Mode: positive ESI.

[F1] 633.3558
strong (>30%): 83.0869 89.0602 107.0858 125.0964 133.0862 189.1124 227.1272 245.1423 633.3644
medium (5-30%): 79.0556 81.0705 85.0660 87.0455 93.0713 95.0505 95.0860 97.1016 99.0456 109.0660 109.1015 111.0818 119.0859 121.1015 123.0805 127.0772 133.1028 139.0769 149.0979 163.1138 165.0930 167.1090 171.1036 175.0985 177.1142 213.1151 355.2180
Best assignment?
Fragments with one fitting formula: 133.0862 C6H13O3+, 121.1015 C9H13+, 119.0859 C9H11+, 109.1015 C8H13+, 107.0858 C8H11+, 97.1016 C7H13+, 95.0860 C7H11+, 89.0602 C4H9O2+, 81.0705 C6H9+. Often a marker: 133.0862 (polyethylene glycol unit), 89.0602 (polyethylene glycol unit); isomers are possible. It comes off at 278 s.

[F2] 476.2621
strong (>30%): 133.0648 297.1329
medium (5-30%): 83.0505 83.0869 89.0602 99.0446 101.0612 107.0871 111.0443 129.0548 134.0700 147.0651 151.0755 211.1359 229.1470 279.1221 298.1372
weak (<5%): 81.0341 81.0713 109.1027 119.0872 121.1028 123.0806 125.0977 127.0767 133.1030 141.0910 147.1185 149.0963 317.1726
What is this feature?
Fragments with one fitting formula: 129.0548 C6H9O3+, 111.0443 C6H7O2+, 99.0446 C5H7O2+, 89.0602 C4H9O2+. Ranked ion formulas (unconfirmed): C24H39NNaO7+, score 0.16. It comes off at 278 s.

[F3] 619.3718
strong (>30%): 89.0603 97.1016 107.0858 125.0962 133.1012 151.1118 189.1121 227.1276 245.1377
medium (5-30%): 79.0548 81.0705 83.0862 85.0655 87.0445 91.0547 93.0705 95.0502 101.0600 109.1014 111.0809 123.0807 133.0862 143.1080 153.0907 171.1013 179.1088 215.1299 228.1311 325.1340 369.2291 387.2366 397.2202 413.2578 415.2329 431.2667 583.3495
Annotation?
Fragments with one fitting formula: 151.1118 C10H15O+, 133.1012 C10H13+, 133.0862 C6H13O3+, 111.0809 C7H11O+, 109.1014 C8H13+, 107.0858 C8H11+, 101.0600 C5H9O2+, 97.1016 C7H13+, 93.0705 C7H9+, 91.0547 C7H7+, 89.0603 C4H9O2+, 87.0445 C4H7O2+, 85.0655 C5H9O+, 83.0862 C6H11+, 81.0705 C6H9+, 79.0548 C6H7+. Often a marker: 133.0862 (polyethylene glycol unit), 89.0603 (polyethylene glycol unit); isomers are possible. It comes off at 279 s.

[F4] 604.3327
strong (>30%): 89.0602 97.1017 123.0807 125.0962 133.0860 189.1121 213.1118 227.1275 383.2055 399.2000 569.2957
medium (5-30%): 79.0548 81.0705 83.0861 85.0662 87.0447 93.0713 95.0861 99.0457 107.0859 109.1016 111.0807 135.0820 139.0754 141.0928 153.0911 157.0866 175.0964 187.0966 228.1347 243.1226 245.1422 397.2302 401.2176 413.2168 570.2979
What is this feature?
Precursor loses H2O + NH3 to 569.2957. Ranked ion formulas (unconfirmed): C29H50NO12+, score 0.69. Assuming C29H50NO12+: fragment formulas: 569.2957 C29H45O11+, 413.2168 C21H33O8+, 401.2176 C20H33O8+, 243.1226 C12H19O5+, 227.1275 C12H19O4+, 213.1118 C11H17O4+, 189.1121 C9H17O4+, 187.0966 C9H15O4+, 175.0964 C8H15O4+, 157.0866 C8H13O3+, 153.0911 C9H13O2+, 139.0754 C8H11O2+, 133.0860 C6H13O3+, 111.0807 C7H11O+, 109.1016 C8H13+, 107.0859 C8H11+, 97.1017 C7H13+, 95.0861 C7H11+, 89.0602 C4H9O2+, 87.0447 C4H7O2+, 83.0861 C6H11+, 81.0705 C6H9+, 79.0548 C6H7+. It comes off at 279 s.

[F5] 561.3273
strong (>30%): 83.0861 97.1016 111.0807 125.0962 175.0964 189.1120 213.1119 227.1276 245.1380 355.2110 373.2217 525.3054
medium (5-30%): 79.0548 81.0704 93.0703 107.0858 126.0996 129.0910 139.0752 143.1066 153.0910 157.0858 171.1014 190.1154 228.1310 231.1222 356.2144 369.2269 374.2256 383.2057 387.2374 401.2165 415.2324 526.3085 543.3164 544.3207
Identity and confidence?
Tentative composition C28H49O11+. It comes off at 279 s.
Peaks:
  543.3164 = C28H47O10+ (H2O lost)
  525.3054 = C28H45O9+ (2 H2O lost)
  415.2324 = C21H35O8+
  401.2165 = C20H33O8+
  387.2374 = C20H35O7+
  383.2057 = C20H31O7+
  373.2217 = C19H33O7+
  369.2269 = C20H33O6+
  355.2110 = C19H31O6+
  245.1380 = C12H21O5+
  231.1222 = C11H19O5+
  227.1276 = C12H19O4+
  213.1119 = C11H17O4+
  189.1120 = C9H17O4+
  175.0964 = C8H15O4+
  171.1014 = C9H15O3+
  157.0858 = C8H13O3+
  153.0910 = C9H13O2+
  143.1066 = C8H15O2+
  139.0752 = C8H11O2+
  129.0910 = C7H13O2+
  111.0807 = C7H11O+
  107.0858 = C8H11+
  97.1016 = C7H13+
  93.0703 = C7H9+
  83.0861 = C6H11+
  81.0704 = C6H9+
  79.0548 = C6H7+

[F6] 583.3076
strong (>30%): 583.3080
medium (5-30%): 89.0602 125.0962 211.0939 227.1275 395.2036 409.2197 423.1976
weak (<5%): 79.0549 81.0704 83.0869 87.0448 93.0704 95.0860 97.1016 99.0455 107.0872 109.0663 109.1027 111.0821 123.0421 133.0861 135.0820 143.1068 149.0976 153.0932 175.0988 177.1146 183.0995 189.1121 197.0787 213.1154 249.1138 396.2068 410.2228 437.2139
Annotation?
Tentative composition C28H48NaO11+. It comes off at 279 s.
Peaks:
  583.3080 = C28H48NaO11+ precursor
  437.2139 = C21H34NaO8+
  409.2197 = C20H34NaO7+
  395.2036 = C19H32NaO7+
  227.1275 = C12H19O4+
  211.0939 = C9H16NaO4+
  197.0787 = C8H14NaO4+
  189.1121 = C9H17O4+
  183.0995 = C8H16NaO3+
  143.1068 = C8H15O2+
  133.0861 = C6H13O3+
  123.0421 = C5H8NaO2+
  97.1016 = C7H13+
  95.0860 = C7H11+
  93.0704 = C7H9+
  89.0602 = C4H9O2+
  87.0448 = C4H7O2+
  81.0704 = C6H9+
  79.0549 = C6H7+

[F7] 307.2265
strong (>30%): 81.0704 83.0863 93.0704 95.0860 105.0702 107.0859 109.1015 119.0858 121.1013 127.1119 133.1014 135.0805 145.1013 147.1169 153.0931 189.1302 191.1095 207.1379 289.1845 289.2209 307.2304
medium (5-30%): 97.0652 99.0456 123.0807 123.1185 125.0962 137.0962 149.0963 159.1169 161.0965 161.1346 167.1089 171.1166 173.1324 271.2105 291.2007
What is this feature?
Ion C19H31O3+, likely [M+H]+ of C19H30O3; structure open. It comes off at 280 s.
Peaks:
  307.2304 = C19H31O3+ precursor
  207.1379 = C13H19O2+
  173.1324 = C13H17+
  161.0965 = C11H13O+
  159.1169 = C12H15+
  149.0963 = C10H13O+
  147.1169 = C11H15+
  145.1013 = C11H13+
  137.0962 = C9H13O+
  133.1014 = C10H13+
  127.1119 = C8H15O+
  121.1013 = C9H13+
  119.0858 = C9H11+
  109.1015 = C8H13+
  107.0859 = C8H11+
  105.0702 = C8H9+
  97.0652 = C6H9O+
  95.0860 = C7H11+
  93.0704 = C7H9+
  83.0863 = C6H11+
  81.0704 = C6H9+

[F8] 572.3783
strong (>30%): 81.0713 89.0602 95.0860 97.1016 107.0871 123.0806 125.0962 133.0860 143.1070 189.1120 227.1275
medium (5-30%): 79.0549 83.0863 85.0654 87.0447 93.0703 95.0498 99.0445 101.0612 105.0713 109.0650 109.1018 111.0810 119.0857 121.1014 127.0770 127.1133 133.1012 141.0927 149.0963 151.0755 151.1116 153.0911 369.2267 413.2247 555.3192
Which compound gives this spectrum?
Tentative composition C30H54NO9+. The call may need more than this one scan. It comes off at 280 s.
Peaks:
  369.2267 = C20H33O6+
  227.1275 = C12H19O4+
  189.1120 = C9H17O4+
  153.0911 = C9H13O2+
  151.1116 = C10H15O+
  151.0755 = C9H11O2+
  149.0963 = C10H13O+
  143.1070 = C8H15O2+
  133.1012 = C10H13+
  133.0860 = C6H13O3+
  121.1014 = C9H13+
  119.0857 = C9H11+
  111.0810 = C7H11O+
  109.1018 = C8H13+
  109.0650 = C7H9O+
  99.0445 = C5H7O2+
  97.1016 = C7H13+
  95.0860 = C7H11+
  95.0498 = C6H7O+
  93.0703 = C7H9+
  89.0602 = C4H9O2+
  87.0447 = C4H7O2+
  85.0654 = C5H9O+
  83.0863 = C6H11+
  79.0549 = C6H7+

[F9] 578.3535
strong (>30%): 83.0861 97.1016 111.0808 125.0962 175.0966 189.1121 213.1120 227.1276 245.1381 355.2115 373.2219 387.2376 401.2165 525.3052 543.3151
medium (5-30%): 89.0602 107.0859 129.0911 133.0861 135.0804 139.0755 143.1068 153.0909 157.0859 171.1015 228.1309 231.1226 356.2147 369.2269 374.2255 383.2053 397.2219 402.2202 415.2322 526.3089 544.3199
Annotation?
Tentative composition C28H52NO11+. It comes off at 281 s.
Peaks:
  525.3052 = C28H45O9+ (2 H2O + NH3 lost)
  415.2322 = C21H35O8+
  401.2165 = C20H33O8+
  387.2376 = C20H35O7+
  373.2219 = C19H33O7+
  369.2269 = C20H33O6+
  355.2115 = C19H31O6+
  245.1381 = C12H21O5+
  231.1226 = C11H19O5+
  227.1276 = C12H19O4+
  213.1120 = C11H17O4+
  189.1121 = C9H17O4+
  175.0966 = C8H15O4+
  171.1015 = C9H15O3+
  157.0859 = C8H13O3+
  153.0909 = C9H13O2+
  143.1068 = C8H15O2+
  139.0755 = C8H11O2+
  133.0861 = C6H13O3+
  129.0911 = C7H13O2+
  111.0808 = C7H11O+
  107.0859 = C8H11+
  97.1016 = C7H13+
  89.0602 = C4H9O2+
  83.0861 = C6H11+

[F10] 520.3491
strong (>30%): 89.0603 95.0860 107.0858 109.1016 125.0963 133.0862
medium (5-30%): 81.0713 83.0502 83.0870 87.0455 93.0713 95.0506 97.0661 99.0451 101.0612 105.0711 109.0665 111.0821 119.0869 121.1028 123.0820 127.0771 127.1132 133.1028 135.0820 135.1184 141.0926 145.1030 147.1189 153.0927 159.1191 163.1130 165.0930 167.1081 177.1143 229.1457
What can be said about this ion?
Tentative composition C26H50NO9+. A better scan would help confirm this. It comes off at 281 s.

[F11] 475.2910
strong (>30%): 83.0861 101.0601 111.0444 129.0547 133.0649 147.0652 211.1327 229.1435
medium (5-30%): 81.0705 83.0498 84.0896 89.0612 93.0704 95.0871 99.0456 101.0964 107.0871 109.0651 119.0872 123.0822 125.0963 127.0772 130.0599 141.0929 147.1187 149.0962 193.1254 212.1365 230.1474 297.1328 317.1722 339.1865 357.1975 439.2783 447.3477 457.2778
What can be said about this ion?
Tentative composition C24H43O9+. Another ion of the same compound would help confirm this. It comes off at 281 s.
Peaks:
  229.1435 = C12H21O4+
  211.1327 = C12H19O3+
  149.0962 = C10H13O+
  147.0652 = C6H11O4+
  133.0649 = C9H9O+
  129.0547 = C6H9O3+
  111.0444 = C6H7O2+
  109.0651 = C7H9O+
  101.0964 = C6H13O+
  101.0601 = C5H9O2+
  93.0704 = C7H9+
  83.0861 = C6H11+
  83.0498 = C5H7O+
  81.0705 = C6H9+

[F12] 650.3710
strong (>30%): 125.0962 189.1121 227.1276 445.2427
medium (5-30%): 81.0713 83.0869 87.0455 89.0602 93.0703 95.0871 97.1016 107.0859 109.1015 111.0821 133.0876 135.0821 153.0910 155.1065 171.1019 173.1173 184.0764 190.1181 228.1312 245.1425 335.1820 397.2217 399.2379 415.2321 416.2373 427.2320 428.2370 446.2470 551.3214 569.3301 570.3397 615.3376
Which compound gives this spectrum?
Tentative composition C31H56NO13+. It comes off at 282 s.
Peaks:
  615.3376 = C31H51O12+ (H2O + NH3 lost)
  551.3214 = C30H47O9+ (CH9NO4 lost)
  445.2427 = C22H37O9+
  427.2320 = C22H35O8+
  415.2321 = C21H35O8+
  399.2379 = C21H35O7+
  397.2217 = C21H33O7+
  245.1425 = C15H19NO2+•
  227.1276 = C12H19O4+
  189.1121 = C9H17O4+
  184.0764 = C12H10NO+
  173.1173 = C9H17O3+
  171.1019 = C9H15O3+
  155.1065 = C9H15O2+
  153.0910 = C9H13O2+
  109.1015 = C8H13+
  107.0859 = C8H11+
  97.1016 = C7H13+
  93.0703 = C7H9+
  89.0602 = C4H9O2+

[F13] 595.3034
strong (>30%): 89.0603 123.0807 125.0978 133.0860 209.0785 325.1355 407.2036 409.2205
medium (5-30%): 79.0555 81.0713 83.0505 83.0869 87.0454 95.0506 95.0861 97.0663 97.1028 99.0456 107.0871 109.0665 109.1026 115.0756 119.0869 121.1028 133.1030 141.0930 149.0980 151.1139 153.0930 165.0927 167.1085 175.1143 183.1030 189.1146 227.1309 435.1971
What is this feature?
Fragments with one fitting formula: 133.0860 C6H13O3+, 115.0756 C6H11O2+, 95.0861 C7H11+, 89.0603 C4H9O2+. Often a marker: 133.0860 (polyethylene glycol unit), 89.0603 (polyethylene glycol unit); isomers are possible. It comes off at 282 s.

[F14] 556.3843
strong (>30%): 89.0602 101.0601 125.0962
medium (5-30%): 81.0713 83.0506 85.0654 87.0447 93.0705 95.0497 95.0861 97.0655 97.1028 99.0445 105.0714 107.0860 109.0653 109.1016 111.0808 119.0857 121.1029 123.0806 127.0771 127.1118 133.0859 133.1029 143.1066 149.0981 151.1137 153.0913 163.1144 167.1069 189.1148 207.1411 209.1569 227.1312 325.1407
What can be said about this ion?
Ion C30H54NO8+, likely [M+NH4]+ of C30H50O8; structure open. Another ion of the same compound would help confirm this. It comes off at 282 s.
Peaks:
  227.1312 = C15H17NO+•
  189.1148 = C12H15NO+•
  167.1069 = C10H15O2+
  153.0913 = C9H13O2+
  143.1066 = C8H15O2+
  127.1118 = C8H15O+
  119.0857 = C9H11+
  111.0808 = C7H11O+
  109.1016 = C8H13+
  109.0653 = C7H9O+
  107.0860 = C8H11+
  101.0601 = C5H9O2+
  99.0445 = C5H7O2+
  97.0655 = C6H9O+
  95.0861 = C7H11+
  95.0497 = C6H7O+
  93.0705 = C7H9+
  87.0447 = C4H7O2+
  85.0654 = C5H9O+

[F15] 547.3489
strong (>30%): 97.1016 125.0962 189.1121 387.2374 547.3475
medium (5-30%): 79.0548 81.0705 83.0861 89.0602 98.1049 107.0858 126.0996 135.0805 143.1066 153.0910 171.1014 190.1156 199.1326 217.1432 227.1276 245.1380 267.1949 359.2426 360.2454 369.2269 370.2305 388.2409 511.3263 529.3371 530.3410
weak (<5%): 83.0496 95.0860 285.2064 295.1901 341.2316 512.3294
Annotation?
Ion C28H51O10+, likely [M+H]+ of C28H50O10; structure open. It comes off at 283 s.
Peaks:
  547.3475 = C28H51O10+ precursor
  529.3371 = C28H49O9+ (H2O lost)
  511.3263 = C28H47O8+ (2 H2O lost)
  387.2374 = C20H35O7+
  369.2269 = C20H33O6+
  359.2426 = C19H35O6+
  285.2064 = C16H29O4+
  267.1949 = C16H27O3+
  245.1380 = C12H21O5+
  227.1276 = C12H19O4+
  217.1432 = C11H21O4+
  199.1326 = C11H19O3+
  189.1121 = C9H17O4+
  171.1014 = C9H15O3+
  153.0910 = C9H13O2+
  143.1066 = C8H15O2+
  107.0858 = C8H11+
  97.1016 = C7H13+
  89.0602 = C4H9O2+
  83.0861 = C6H11+
  81.0705 = C6H9+
  79.0548 = C6H7+

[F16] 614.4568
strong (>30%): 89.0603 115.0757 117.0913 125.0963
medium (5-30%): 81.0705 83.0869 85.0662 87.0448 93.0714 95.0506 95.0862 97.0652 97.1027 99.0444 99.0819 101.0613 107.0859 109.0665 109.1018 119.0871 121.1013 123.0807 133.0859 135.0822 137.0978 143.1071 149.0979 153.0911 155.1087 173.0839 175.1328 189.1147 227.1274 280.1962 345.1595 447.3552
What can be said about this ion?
Fragments with one fitting formula: 143.1071 C8H15O2+, 133.0859 C6H13O3+, 121.1013 C9H13+, 117.0913 C6H13O2+, 115.0757 C6H11O2+, 109.1018 C8H13+, 107.0859 C8H11+, 99.0444 C5H7O2+, 97.0652 C6H9O+, 95.0862 C7H11+, 89.0603 C4H9O2+, 87.0448 C4H7O2+, 81.0705 C6H9+. Often a marker: 133.0859 (polyethylene glycol unit), 89.0603 (polyethylene glycol unit); isomers are possible. It comes off at 283 s.

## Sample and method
Listed for the study as a whole: Homo sapiens, environmental samples
Instrument: Orbitrap (Q-Exactive)
Study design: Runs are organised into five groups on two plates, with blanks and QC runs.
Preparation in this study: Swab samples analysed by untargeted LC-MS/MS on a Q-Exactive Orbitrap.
Run details: material: swab
MassIVE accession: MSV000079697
